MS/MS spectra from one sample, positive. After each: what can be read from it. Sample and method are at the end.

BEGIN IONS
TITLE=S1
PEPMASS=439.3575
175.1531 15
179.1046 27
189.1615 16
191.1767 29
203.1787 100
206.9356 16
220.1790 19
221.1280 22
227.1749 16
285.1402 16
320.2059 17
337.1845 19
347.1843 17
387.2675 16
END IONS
Best ion formula, uncertain: C30H47O2+. Some main peaks are unassigned, so the spectrum may be mixed. tR 5.0 min.

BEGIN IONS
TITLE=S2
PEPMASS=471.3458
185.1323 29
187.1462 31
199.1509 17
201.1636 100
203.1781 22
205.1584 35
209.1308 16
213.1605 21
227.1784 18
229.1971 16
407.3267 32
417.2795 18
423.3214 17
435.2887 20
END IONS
Composition C30H47O4+; not identified further. tR 5.1 min.

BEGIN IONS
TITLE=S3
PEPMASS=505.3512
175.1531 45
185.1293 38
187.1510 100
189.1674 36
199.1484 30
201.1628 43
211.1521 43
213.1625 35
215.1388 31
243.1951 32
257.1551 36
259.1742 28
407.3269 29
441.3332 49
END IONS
Composition C30H49O6+; not identified further. A better scan would help confirm this. Some main peaks are unassigned, so the spectrum may be mixed. tR 5.1 min.

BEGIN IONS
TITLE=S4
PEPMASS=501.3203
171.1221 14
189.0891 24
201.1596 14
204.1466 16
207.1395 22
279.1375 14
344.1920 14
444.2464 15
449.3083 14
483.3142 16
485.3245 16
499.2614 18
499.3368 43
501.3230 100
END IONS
Composition C30H45O6+; not identified further. A better scan would help confirm this. Some main peaks are unassigned, so the spectrum may be mixed. tR 5.5 min.

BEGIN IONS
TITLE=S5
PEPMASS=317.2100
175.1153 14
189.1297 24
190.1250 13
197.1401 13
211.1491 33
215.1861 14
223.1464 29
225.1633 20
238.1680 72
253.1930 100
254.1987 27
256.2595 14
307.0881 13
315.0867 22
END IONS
Best ion formula, uncertain: C20H29O3+. Some main peaks are unassigned, so the spectrum may be mixed. tR 5.5 min.

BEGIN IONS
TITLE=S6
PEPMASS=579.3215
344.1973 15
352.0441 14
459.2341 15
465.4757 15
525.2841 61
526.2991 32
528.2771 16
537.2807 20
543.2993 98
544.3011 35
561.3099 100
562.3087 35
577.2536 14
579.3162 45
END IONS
Precursor loses H2O to 561.3099, 2 H2O to 543.2993. Formula: undetermined. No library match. tR 5.6 min.

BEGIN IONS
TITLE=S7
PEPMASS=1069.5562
219.0491 48 C8H11O7+
245.1511 29
415.3023 46
421.3112 79 C29H41O2+
422.3130 23
433.3096 82 C30H41O2+
434.3119 41
439.3190 29 C29H43O3+
451.3205 100 C30H43O3+
452.3199 39
469.3248 30
533.3580 26
551.3723 32
569.3853 44
END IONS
C54H85O21+; most likely C54H84O21 as [M+H]+. No structure assigned. tR 5.7 min.

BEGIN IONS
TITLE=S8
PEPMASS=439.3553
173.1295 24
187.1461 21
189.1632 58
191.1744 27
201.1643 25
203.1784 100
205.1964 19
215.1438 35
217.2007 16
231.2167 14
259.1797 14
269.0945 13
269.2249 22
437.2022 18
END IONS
Best ion formula, uncertain: C30H47O2+. Some main peaks are unassigned, so the spectrum may be mixed. tR 6.1 min.

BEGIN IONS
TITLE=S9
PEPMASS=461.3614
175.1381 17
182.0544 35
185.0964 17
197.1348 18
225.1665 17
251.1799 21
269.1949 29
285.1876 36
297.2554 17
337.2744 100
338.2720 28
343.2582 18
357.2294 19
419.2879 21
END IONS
Best ion formula, uncertain: C29H49O4+. Some main peaks are unassigned, so the spectrum may be mixed. tR 6.2 min.

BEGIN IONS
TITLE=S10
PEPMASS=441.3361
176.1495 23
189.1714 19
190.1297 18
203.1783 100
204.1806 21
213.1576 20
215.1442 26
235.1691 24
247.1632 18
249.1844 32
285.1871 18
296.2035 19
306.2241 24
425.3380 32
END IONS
Composition C29H45O3+; not identified further. Some main peaks are unassigned, so the spectrum may be mixed. tR 6.3 min.

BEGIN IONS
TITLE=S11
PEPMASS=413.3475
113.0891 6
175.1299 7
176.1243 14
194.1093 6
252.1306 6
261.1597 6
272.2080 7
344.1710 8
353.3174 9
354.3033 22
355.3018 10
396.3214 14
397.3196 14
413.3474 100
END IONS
Best ion formula, uncertain: C22H45N4O3+. A better scan would help confirm this. tR 6.4 min.

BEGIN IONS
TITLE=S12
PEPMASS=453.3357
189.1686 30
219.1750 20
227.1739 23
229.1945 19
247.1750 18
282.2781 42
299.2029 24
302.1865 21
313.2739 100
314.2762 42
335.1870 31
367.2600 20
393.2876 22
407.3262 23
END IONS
Composition C30H45O3+; not identified further. tR 6.5 min.

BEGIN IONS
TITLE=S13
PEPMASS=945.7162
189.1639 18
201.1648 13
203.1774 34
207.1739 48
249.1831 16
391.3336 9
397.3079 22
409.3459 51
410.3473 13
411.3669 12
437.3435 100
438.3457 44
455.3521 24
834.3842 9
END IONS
Composition C60H97O8+; not identified further. A better scan would help confirm this. tR 6.6 min.

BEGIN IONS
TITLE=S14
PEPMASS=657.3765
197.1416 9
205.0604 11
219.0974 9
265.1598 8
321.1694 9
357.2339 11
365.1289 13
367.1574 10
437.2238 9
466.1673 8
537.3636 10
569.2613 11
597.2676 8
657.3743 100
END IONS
Best ion formula, uncertain: C39H54NaO7+. Another ion of the same compound would help confirm this. tR 6.6 min.

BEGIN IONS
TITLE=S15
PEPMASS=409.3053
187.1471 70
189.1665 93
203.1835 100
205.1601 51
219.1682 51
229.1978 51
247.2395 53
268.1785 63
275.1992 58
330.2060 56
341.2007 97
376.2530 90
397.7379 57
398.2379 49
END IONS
Best ion formula, uncertain: C23H41N2O4+. Some main peaks are unassigned, so the spectrum may be mixed. tR 6.7 min.

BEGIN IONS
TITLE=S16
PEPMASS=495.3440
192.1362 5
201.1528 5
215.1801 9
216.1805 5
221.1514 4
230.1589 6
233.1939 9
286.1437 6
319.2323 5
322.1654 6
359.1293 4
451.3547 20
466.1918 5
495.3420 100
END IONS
C30H48NaO4+; most likely C30H48O4 as [M+Na]+. No structure assigned. tR 6.8 min.

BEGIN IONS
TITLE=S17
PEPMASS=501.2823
187.0394 17 C11H7O3+
189.1608 11
251.1236 10
305.2086 100 C17H30NaO3+
306.2148 23
337.2339 31 C18H34NaO4+
381.3098 9
401.1872 8
469.2561 77 C26H38NaO6+ (CH4O lost)
470.2597 30
471.2628 12
499.2737 9
499.3688 11
501.2778 32
END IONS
Best ion formula, uncertain: C27H42NaO7+. tR 6.8 min.

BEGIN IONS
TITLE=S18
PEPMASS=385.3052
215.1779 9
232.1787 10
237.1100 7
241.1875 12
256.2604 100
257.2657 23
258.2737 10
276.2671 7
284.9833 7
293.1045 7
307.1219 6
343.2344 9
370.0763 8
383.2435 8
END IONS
Best ion formula, uncertain: C21H41N2O4+. A better scan would help confirm this. tR 6.9 min.

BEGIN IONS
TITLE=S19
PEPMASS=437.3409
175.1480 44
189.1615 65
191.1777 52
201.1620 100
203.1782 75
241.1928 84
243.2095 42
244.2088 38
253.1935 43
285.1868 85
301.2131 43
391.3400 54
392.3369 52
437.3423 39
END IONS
Best ion formula, uncertain: C30H45O2+. tR 7.1 min.

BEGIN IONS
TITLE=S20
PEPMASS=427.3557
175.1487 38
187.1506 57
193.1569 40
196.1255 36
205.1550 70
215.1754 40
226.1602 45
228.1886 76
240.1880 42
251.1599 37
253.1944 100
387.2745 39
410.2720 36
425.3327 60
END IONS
Best ion formula, uncertain: C29H47O2+. Some main peaks are unassigned, so the spectrum may be mixed. tR 7.4 min.

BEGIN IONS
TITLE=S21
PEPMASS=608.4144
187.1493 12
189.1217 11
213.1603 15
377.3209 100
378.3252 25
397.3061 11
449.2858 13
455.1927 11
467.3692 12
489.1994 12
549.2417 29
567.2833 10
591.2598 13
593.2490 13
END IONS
Best ion formula, uncertain: C34H58NO8+. A better scan would help confirm this. Some main peaks are unassigned, so the spectrum may be mixed. tR 7.6 min.

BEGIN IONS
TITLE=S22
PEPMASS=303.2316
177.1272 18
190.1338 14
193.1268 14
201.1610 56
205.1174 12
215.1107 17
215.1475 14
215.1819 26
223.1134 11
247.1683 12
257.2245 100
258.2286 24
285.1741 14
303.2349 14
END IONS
Best ion formula, uncertain: C20H31O2+. Some main peaks are unassigned, so the spectrum may be mixed. tR 7.8 min.

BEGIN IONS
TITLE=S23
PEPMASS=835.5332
184.0744 6
237.2246 6
465.2900 6
573.4827 8
574.4897 7
575.5006 100 C37H67O4+
576.5109 28 C37H68O4+•
577.5143 12
675.9795 5
709.4458 5
779.4501 6
801.4302 7
807.9949 10
833.4471 15
END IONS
Likely the lipid PI 34:2 (C43H79O13P, [M+H]+). tR 7.8 min.

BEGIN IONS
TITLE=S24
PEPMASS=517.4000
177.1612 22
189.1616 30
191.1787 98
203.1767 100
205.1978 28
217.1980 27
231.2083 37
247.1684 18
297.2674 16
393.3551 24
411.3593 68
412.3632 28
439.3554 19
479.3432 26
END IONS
Best ion formula, uncertain: C31H53N2O4+. tR 7.9 min.

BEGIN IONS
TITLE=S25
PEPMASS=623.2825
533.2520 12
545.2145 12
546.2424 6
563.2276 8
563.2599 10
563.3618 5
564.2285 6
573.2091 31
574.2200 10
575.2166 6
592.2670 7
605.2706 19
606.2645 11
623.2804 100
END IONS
Best ion formula, uncertain: C33H44NaO10+. tR 8.2 min.

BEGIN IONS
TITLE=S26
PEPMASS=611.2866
503.2386 5
535.2668 17
539.2362 21
549.2442 6
550.2574 5
567.2962 100 C34H39N4O4+ (CO2 lost)
568.3001 33
569.2993 12
579.2536 5
580.2709 4
593.2734 16 C35H37N4O5+ (H2O lost)
594.2729 7
609.2690 22
611.2857 17 C35H39N4O6+ (precursor)
END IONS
C35H39N4O6+; most likely C35H38N4O6 as [M+H]+. No structure assigned. Class: Tetrapyrroles and derivatives. tR 8.3 min.
Candidates for C35H38N4O6 [M+H]+, with the chance of each: CCC1c2cc3[nH]c4c(c3C)C(=O)C(C(=O)O)c4c3nc(cc4[nH]c(cc(n2)C1C)c(C(C)=O)c4C)C(C)C3CCC(=O)OC: 0.23; something else: 0.77

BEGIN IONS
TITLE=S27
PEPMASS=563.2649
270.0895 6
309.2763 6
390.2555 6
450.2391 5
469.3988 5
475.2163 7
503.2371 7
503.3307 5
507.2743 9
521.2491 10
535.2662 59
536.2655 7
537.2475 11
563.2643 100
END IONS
Best ion formula, uncertain: C34H35N4O4+. tR 8.6 min.

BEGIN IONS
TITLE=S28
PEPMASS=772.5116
184.0740 10 C5H15NO4P+
231.2041 7
257.1880 8
259.2046 7 C18H27O+
317.2464 15 C21H33O2+
333.2413 7 C21H33O3+
337.2756 17 C24H35N+•
351.2472 6
437.2591 6
597.4875 100
598.4938 45
599.4908 7
613.4785 13 C32H70O8P+
654.4142 8 C35H61NO8P+
END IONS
Best ion formula, uncertain: C41H75NO10P+. Class: Glycerophospholipids. tR 8.6 min.

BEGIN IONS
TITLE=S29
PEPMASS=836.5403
184.0729 24 C5H15NO4P+
423.3422 14
437.3568 43
438.3604 15
451.3431 14 C27H47O5+
575.5044 100 C37H67O4+
576.5072 76
577.5151 18
635.4651 13
648.3627 13 C35H55NO8P+
653.4740 18
689.3746 20
748.4699 24 C45H67NO6P+ (CH12O4 lost)
749.4545 16
END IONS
A weak lead: PC 38:7;O2, C46H78NO10P, [M+H]+. A better scan would help confirm this. tR 8.7 min.

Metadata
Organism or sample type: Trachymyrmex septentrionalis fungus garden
Acquired on: maXis
Extract: dichloromethane/methanol
Method: C18 reversed phase, ESI, maXis Q-TOF
Material: fungus garden
Dataset: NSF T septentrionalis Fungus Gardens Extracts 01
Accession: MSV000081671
